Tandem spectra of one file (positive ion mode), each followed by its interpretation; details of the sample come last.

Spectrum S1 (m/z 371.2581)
strong (>30%): 353.1733 353.2470 [C24H33O2+] 371.2586 [C24H35O3+ (precursor)]
medium (5-30%): 157.1023 [C12H13+] 159.1179 [C12H15+] 185.1339 [C14H17+] 211.1486 [C16H19+] 252.1886 [C19H24+•] 253.1971 335.2376 [C24H31O+]
-> Likely formula C24H38O5 ([M+H-2H2O]+, ion C24H35O3+). Class: Steroids and steroid derivatives. Elutes at 6.1 min.
Candidates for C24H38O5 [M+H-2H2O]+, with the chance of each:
  8% CC(CCC(=O)O)C1CCC2C3C(=CC(O)C12C)C1(C)CCC(O)CC1CC3O
  6% CC(CCC(=O)O)C1CCC2C3C(=O)C(O)C4CC(O)CCC4(C)C3CCC12C
  4% CC(CCC(=O)O)C1CCC2C3C(O)CC4CC(O)CCC4(C)C3C(=O)CC12C
  82% none of these

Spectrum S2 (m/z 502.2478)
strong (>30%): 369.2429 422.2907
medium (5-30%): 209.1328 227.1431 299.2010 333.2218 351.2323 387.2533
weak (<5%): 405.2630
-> Ion formula C24H40NO8S+; adduct and structure open. Elutes at 6.3 min.

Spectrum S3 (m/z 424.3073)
strong (>30%): 353.2478 [C24H33O2+] 371.2585 [C24H35O3+]
medium (5-30%): 335.2374 [C24H31O+] 424.3071 [C24H42NO5+ (precursor)]
-> Likely 3-Dehydrocholic acid, CC(CCC(=O)O)C1CCC2C3C(O)CC4CC(=O)CCC4(C)C3CC(O)C12C or a close isomer (C24H38O5, [M+NH4]+). Elutes at 6.4 min.
Candidates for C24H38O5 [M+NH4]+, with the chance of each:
  19% 3-Dehydrocholic acid, CC(CCC(=O)O)C1CCC2C3C(O)CC4CC(=O)CCC4(C)C3CC(O)C12C
  81% none of these

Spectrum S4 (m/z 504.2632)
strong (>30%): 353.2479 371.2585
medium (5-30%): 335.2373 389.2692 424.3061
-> Tentative composition C24H42NO8S+. Elutes at 6.5 min.

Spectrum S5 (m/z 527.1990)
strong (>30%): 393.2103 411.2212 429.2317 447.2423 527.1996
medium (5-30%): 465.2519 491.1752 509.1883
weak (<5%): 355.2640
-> Mass differences fit H2O to 509.1883, SO3 to 447.2423. Elutes at 6.6 min.

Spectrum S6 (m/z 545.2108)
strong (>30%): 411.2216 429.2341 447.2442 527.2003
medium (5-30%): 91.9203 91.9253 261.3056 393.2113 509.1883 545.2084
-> Mass differences fit H2O to 527.2003. Tentative formulas, best first: C31H31ClFN4O2+ 0.27; C23H37N4O7S2+ 0.12. Elutes at 6.6 min.

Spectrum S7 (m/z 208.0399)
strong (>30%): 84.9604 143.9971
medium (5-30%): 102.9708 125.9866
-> Probably not a sample metabolite as such: calcium adduct ion, CaC7H10N3O2+. Elutes at 6.6 min.

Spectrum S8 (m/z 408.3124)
strong (>30%): 355.2635 [C24H35O2+] 373.2740 [C24H37O3+]
medium (5-30%): 107.0861 [C8H11+] 145.1013 [C11H13+] 159.1171 [C12H15+] 213.1637 [C16H21+] 231.1745 [C16H23O+] 247.1695 [C16H23O2+] 261.1852 [C17H25O2+] 337.2521 [C24H33O+]
-> [M+NH4]+ of C24H38O4; a weak lead is 7alpha-hydroxy-3-oxo-5beta-cholan-24-oate, CC(CCC(=O)O)C1CCC2C3C(O)CC4CC(=O)CCC4(C)C3CCC12C or something close to it. Class: Steroids and steroid derivatives. This scan alone may not settle the call. Elutes at 6.7 min.
Candidates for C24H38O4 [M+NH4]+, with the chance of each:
  30% Apocholic acid, CC(CCC(=O)O)C1CCC2=C3CCC4CC(O)CCC4(C)C3CC(O)C21C
  10% 7alpha-hydroxy-3-oxo-5beta-cholan-24-oate, CC(CCC(=O)O)C1CCC2C3C(O)CC4CC(=O)CCC4(C)C3CCC12C
  60% none of these

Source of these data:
Organism: Mus musculus
Instrument: Q Exactive
Treatment: normal chow diet (control)
Material: feces
Time: day 96
Health: healthy
Method: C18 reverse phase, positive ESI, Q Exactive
Extract: methanol-water (4:1)
Title: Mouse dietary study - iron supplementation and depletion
Tags: Dietary study, iron, metals
Accession: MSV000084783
